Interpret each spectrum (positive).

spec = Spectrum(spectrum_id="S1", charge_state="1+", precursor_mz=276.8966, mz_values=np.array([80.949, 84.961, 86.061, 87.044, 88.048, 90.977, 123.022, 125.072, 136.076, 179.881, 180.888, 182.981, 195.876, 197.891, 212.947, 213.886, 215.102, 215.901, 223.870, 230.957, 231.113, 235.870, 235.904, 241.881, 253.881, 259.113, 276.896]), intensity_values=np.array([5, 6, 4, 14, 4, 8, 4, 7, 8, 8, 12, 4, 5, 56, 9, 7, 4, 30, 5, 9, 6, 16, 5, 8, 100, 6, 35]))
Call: Likely inorganic or metal-containing ion. tR 2.6 min.

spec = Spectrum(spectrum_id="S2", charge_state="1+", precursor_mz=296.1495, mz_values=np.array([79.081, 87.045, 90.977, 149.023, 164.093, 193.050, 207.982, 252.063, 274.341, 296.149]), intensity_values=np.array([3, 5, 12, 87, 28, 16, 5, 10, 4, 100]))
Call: Tentative composition C15H22NO5+. tR 2.6 min.
Peak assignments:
  87.045: C4H7O2+
  149.023: C8H5O3+
  164.093: C6H14NO4+
  193.050: C10H9O4+
  296.149: C15H22NO5+ (precursor)

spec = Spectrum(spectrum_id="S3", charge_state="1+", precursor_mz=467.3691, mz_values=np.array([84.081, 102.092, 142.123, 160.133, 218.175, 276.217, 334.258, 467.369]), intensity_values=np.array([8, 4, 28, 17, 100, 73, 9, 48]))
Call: Tentative composition C23H51N2O7+. tR 2.6 min.
Peak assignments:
  84.081: C5H10N+
  142.123: C8H16NO+
  160.133: C8H18NO2+
  218.175: C11H24NO3+
  276.217: C14H30NO4+
  334.258: C17H36NO5+
  467.369: C23H51N2O7+ (precursor)

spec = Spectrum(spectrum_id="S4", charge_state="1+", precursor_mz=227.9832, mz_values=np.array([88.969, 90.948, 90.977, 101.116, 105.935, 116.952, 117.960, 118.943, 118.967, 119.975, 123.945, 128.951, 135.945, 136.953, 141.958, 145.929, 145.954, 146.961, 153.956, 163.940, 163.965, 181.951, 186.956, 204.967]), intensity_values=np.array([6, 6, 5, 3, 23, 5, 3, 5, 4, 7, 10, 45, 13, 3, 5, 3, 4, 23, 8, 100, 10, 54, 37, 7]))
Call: Likely inorganic or metal-containing ion. tR 2.6 min.

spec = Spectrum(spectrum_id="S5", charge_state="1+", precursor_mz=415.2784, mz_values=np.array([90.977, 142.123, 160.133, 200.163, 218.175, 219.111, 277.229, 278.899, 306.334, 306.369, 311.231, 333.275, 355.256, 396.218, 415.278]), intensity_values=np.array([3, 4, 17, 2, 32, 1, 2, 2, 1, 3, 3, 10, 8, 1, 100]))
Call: Tentative composition C19H40N2NaO6+. tR 2.7 min.
Peak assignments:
  142.123: C8H16NO+
  160.133: C8H18NO2+
  218.175: C11H24NO3+
  277.229: C17H29N2O+
  311.231: C15H32N2NaO3+
  333.275: C17H37N2O4+ (loss of C2H3NaO2)
  415.278: C19H40N2NaO6+ (precursor)

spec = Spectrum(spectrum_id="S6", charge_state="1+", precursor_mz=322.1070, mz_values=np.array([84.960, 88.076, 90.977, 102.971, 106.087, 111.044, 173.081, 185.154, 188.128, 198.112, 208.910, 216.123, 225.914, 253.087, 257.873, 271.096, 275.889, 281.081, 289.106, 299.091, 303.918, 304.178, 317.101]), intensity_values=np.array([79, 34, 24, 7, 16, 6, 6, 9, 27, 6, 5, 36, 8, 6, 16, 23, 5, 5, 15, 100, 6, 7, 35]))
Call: Fragments with one fitting formula: 111.044 C6H7O2+, 106.087 C4H12NO2+, 88.076 C4H10NO+. tR 2.7 min.

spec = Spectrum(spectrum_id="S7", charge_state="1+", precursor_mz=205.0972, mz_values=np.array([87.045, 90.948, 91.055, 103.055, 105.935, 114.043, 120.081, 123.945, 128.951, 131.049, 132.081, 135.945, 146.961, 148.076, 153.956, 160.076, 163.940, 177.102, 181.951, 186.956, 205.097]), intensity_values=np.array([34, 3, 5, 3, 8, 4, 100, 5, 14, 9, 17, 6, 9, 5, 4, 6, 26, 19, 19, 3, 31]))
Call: [M+H]+ of C11H12N2O2; a weak lead is O=C1CNC(=O)C(Cc2ccccc2)N1 or something close to it. Class: Carboxylic acids and derivatives. tR 2.7 min.
Peak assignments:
  87.045: C4H7O2+
  91.055: C7H7+
  120.081: C8H10N+ (loss of C3H3NO2)
  131.049: C9H7O+ (loss of C2H6N2O)
  132.081: C9H10N+ (loss of C2H3NO2)
  148.076: C9H10NO+ (loss of C2H3NO)
  160.076: C10H10NO+ (loss of CH3NO)
  177.102: C10H13N2O+ (loss of CO)
  205.097: C11H13N2O2+ (precursor)
Candidates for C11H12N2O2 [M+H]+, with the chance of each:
  55% O=C1CNC(=O)C(Cc2ccccc2)N1
  3% 5-benzyl-1,3-diazinane-4,6-dione, O=C1NCNC(=O)C1Cc1ccccc1
  42% not listed

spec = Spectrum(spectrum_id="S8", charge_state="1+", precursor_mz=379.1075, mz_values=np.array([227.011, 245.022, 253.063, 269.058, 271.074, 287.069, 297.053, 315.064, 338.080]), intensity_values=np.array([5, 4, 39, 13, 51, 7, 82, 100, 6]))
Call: Reads as iron adduct ion (FeC17H25NO5+). tR 2.7 min.

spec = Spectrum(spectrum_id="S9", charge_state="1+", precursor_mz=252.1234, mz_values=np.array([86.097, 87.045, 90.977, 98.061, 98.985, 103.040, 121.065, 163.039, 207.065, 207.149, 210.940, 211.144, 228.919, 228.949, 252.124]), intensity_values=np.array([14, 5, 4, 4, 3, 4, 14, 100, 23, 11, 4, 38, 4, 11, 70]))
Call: Tentative composition C13H18NO4+. tR 2.7 min.
Peak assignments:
  86.097: C5H12N+
  87.045: C4H7O2+
  98.061: C5H8NO+
  103.040: C4H7O3+
  121.065: C8H9O+
  163.039: C9H7O3+ (loss of C4H11NO)
  207.065: C11H11O4+ (loss of C2H7N)
  252.124: C13H18NO4+ (precursor)
Candidates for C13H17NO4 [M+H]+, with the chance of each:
  6% CC(C)(N)COC(=O)C=Cc1ccc(O)c(O)c1 (in silico)
  4% COC(=O)c1ccccc1C(=O)OCC(C)(C)N
  90% not listed

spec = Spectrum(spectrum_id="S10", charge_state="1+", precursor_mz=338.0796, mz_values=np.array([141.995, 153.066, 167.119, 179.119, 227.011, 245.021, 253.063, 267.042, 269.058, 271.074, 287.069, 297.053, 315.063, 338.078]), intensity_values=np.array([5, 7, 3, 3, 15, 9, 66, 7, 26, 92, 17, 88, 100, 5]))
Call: Reads as iron adduct ion (FeC13H20N3O4+). This scan alone may not settle the call. tR 2.7 min.

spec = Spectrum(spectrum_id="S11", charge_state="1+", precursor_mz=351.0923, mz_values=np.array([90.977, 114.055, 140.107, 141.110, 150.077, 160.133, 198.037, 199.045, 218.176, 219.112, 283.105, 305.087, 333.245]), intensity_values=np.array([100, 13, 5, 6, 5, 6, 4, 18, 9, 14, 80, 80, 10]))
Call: Precursor loses CH2O2 to 305.087. Fragments with one fitting formula: 114.055 C5H8NO2+. tR 2.7 min.

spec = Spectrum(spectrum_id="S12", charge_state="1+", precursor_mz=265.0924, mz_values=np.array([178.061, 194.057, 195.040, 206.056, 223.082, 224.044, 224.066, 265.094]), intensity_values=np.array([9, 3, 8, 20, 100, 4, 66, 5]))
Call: Precursor loses C2H2O to 223.082. Ranked ion formulas (unconfirmed): C11H13N4O4+ 0.29. tR 2.8 min.

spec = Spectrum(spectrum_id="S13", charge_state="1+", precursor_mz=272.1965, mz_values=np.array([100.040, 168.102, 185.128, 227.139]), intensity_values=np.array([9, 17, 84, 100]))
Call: Precursor loses C2H7N to 227.139. Ranked ion formulas (unconfirmed): C13H26N3O3+ 0.84. If right, neutral C13H25N3O3, [M+H]+. Under C13H26N3O3+: fragments: 227.139 C11H19N2O3+, 185.128 C9H17N2O2+, 168.102 C9H14NO2+, 100.040 C4H6NO2+. tR 2.8 min.

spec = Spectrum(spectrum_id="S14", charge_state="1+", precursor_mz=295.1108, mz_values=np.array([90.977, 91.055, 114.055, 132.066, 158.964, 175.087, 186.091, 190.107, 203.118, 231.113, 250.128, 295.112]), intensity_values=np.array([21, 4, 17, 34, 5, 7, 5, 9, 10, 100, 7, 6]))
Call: C14H19N2O3S+; most likely C14H18N2O3S as [M+H]+. No structure assigned. This scan alone may not settle the call. tR 2.8 min.
Peak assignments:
  91.055: C7H7+
  114.055: C5H8NO2+
  132.066: C5H10NO3+
  175.087: C10H11N2O+
  186.091: C12H12NO+
  203.118: C12H15N2O+ (loss of C2H4O2S)
  231.113: C13H15N2O2+ (loss of CH4OS)
  295.112: C14H19N2O3S+ (precursor)

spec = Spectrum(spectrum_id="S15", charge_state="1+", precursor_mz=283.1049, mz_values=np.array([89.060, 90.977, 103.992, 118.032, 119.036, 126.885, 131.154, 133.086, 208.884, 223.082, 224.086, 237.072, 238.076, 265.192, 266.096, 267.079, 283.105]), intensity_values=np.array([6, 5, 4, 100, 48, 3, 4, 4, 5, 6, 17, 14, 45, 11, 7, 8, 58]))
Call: Ion formula C14H16N2NaO3+; adduct and structure open. This scan alone may not settle the call. Some main peaks are unassigned, so the spectrum may be mixed. tR 2.8 min.

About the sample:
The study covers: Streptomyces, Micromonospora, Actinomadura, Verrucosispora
Mass spectrometer: Q Exactive
Preparation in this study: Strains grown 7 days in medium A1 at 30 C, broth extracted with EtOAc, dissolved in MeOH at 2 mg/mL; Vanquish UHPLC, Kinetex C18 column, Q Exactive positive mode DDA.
Material: bacterial culture crude extract
Medium: medium A1
Method: Q Exactive, C18, positive mode
Strain: PTE-006
Extract: ethyl acetate
Time: 7 days
Study: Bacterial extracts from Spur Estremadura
